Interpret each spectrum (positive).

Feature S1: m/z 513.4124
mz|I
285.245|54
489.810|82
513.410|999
Ion formula C28H58NaO6+; adduct and structure open. This ion alone may not settle the call. Observed at 615 s.

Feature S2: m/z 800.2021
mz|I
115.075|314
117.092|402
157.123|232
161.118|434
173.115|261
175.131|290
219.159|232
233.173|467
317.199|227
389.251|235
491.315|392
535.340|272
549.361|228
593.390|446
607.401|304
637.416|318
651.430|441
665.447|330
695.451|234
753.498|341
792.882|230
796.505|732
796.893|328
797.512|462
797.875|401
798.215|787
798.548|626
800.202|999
Fragments with one fitting formula: 161.118 C8H17O3+, 157.123 C9H17O2+. Observed at 618 s.

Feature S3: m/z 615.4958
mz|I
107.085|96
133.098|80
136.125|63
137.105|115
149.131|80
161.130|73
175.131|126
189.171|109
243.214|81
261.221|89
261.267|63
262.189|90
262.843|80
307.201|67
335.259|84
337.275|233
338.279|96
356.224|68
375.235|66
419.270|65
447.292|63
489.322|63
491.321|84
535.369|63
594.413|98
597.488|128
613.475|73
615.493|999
Tentative composition C39H67O5+. Observed at 612 s.

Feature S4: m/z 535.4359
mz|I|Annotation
109.104|92|
121.100|117|C9H13+
123.112|68|
135.116|110|C10H15+
145.100|59|
159.120|55|
161.131|120|
173.131|176|
183.175|150|C12H23O+
257.210|908|C15H29O3+
258.215|189|
259.215|59|
261.221|385|C18H29O+
262.228|137|C18H30O+•
275.204|101|
291.232|56|C19H31O2+
335.258|999|C21H35O3+
336.260|151|
337.268|60|
353.275|92|
453.784|60|
517.422|517|C33H57O4+
518.420|122|
535.434|231|C33H59O5+ precursor
Tentative composition C33H59O5+. Observed at 608 s.

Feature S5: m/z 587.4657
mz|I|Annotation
109.100|46|C8H13+
119.085|65|C9H11+
121.102|50|C9H13+
123.115|55|
133.101|65|C10H13+
135.117|97|C10H15+
147.116|48|C11H15+
161.132|60|C12H17+
163.149|55|C12H19+
175.146|101|
177.165|44|C13H21+
205.195|51|C15H25+
217.191|52|
235.204|45|C16H27O+
241.197|44|
307.230|50|
309.243|184|C19H33O3+
311.254|81|
333.239|53|
335.258|124|C21H35O3+
336.263|49|
337.269|57|
463.347|54|
477.348|51|
495.420|58|C34H55O2+
569.456|154|C37H61O4+
570.458|135|
587.466|999|C37H63O5+ precursor
Tentative composition C37H63O5+. Observed at 628 s.

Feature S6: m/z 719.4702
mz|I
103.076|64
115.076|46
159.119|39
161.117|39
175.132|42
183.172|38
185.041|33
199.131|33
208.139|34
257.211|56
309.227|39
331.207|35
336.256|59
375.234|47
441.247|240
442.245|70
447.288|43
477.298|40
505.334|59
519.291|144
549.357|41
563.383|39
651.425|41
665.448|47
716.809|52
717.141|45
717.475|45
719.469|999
Fragments with one fitting formula: 115.076 C6H11O2+. Observed at 609 s.

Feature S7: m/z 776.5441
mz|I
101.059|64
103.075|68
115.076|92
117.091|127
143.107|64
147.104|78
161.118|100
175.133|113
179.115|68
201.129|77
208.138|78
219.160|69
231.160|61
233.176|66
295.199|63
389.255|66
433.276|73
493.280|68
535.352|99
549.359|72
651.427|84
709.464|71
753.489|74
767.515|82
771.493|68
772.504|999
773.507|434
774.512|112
Fragments with one fitting formula: 117.091 C6H13O2+, 115.076 C6H11O2+. Observed at 631 s.

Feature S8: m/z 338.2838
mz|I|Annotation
134.096|407|C9H12N+
135.097|35|
266.192|66|
267.197|59|C19H25N+•
298.309|51|
338.285|999|C24H36N+ precursor
[M+H]+ of C24H35N, probably CC(C)(C)CC(C)(C)c1ccc(Nc2ccc(C(C)(C)C)cc2)cc1. Likely class: Benzene and substituted derivatives. Confidence 0.74. Observed at 589 s.
Chance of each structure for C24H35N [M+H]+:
- CC(C)(C)CC(C)(C)c1ccc(Nc2ccc(C(C)(C)C)cc2)cc1 (74%)
- other (26%)

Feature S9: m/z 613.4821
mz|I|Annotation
107.086|62|C8H11+
109.102|86|C8H13+
121.100|122|
133.101|77|C10H13+
135.116|120|C10H15+
145.102|50|
147.117|72|C11H15+
149.132|48|C11H17+
159.117|73|C12H15+
163.148|54|C12H19+
173.131|69|
175.146|61|
187.147|55|C14H19+
189.164|46|C14H21+
259.206|73|C18H27O+
260.210|50|
261.221|107|C18H29O+
262.225|58|
263.239|50|
313.252|50|C22H33O+
333.243|68|C21H33O3+
335.259|205|C21H35O3+
337.273|133|C21H37O3+
341.281|60|C24H37O+
543.404|46|C34H55O5+
595.469|134|C39H63O4+
596.473|53|
613.483|999|C39H65O5+ precursor
Likely formula C39H64O5 ([M+H]+, ion C39H65O5+). Likely class: Glycerolipids. Confidence 0.94. Observed at 636 s.

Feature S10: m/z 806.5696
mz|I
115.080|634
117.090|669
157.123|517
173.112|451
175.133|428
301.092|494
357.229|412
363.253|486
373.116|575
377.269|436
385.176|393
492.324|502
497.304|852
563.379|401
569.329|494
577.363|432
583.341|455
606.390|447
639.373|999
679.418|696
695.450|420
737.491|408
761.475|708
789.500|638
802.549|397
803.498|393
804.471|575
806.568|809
Tentative composition C46H81NO8P+. A better scan would help confirm this. Observed at 589 s.

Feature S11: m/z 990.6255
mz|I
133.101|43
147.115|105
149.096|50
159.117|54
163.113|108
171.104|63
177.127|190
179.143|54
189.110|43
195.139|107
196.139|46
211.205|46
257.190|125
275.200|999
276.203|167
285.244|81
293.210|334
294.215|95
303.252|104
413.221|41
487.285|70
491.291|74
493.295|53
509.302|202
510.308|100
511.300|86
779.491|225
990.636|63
Fragments with one fitting formula: 159.117 C12H15+, 149.096 C10H13O+. Observed at 587 s.

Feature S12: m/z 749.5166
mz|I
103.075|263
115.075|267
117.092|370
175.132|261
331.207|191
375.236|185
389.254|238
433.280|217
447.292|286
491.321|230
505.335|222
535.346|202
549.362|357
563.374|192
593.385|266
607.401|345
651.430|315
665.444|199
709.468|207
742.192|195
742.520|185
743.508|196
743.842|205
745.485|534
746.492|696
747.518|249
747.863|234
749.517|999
Fragments with one fitting formula: 117.092 C6H13O2+. Observed at 624 s.

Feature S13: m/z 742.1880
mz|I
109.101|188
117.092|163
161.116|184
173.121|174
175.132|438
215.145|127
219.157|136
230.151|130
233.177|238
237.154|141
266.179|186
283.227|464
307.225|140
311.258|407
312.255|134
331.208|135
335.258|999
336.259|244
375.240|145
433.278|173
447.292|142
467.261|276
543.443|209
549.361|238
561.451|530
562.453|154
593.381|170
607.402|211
Fragments with one fitting formula: 109.101 C8H13+. Observed at 624 s.

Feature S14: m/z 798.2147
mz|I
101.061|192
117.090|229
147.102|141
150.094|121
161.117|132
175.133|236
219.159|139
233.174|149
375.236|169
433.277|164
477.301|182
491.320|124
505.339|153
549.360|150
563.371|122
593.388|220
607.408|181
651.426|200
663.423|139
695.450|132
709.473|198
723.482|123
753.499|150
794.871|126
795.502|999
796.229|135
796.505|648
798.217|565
Fragments with one fitting formula: 101.061 C5H9O2+. Observed at 618 s.

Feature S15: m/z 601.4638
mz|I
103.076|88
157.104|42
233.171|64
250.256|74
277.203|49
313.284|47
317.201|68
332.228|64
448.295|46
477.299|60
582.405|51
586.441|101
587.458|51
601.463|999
Tentative composition C32H66NaO8+. This ion alone may not settle the call. Observed at 610 s.

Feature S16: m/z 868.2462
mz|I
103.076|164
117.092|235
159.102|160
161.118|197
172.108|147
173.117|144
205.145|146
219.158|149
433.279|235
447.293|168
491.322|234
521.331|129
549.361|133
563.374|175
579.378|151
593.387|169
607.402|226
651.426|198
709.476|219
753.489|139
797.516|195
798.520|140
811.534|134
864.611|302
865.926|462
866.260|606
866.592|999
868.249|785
Fragments with one fitting formula: 161.118 C8H17O3+, 117.092 C6H13O2+, 103.076 C5H11O2+. Observed at 639 s.

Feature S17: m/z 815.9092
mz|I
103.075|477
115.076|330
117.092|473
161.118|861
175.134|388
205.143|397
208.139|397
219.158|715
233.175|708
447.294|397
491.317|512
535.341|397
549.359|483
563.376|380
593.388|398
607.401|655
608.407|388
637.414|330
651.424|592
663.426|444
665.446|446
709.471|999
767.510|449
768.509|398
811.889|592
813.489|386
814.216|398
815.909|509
Fragments with one fitting formula: 161.118 C8H17O3+, 117.092 C6H13O2+. Observed at 636 s.

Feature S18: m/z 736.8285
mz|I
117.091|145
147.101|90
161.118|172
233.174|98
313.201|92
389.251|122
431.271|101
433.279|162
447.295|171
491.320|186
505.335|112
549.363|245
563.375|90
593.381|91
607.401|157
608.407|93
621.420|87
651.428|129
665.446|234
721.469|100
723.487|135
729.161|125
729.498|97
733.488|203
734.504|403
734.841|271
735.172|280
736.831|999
Fragments with one fitting formula: 161.118 C8H17O3+, 117.091 C6H13O2+. Observed at 632 s.

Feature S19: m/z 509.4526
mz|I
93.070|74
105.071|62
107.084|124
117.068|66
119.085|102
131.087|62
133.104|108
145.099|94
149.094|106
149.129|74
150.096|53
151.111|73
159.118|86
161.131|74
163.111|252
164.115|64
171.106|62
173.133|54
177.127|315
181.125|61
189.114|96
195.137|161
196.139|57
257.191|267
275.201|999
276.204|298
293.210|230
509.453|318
Fragments with one fitting formula: 173.133 C13H17+, 159.118 C12H15+, 119.085 C9H11+, 105.071 C8H9+, 93.070 C7H9+. Observed at 587 s.

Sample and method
Species: Cyanobacteria
Instrument: maXis
Study: Cyanobacteria Plate 32 33 34
Tags: cyanobacterial extracts
MassIVE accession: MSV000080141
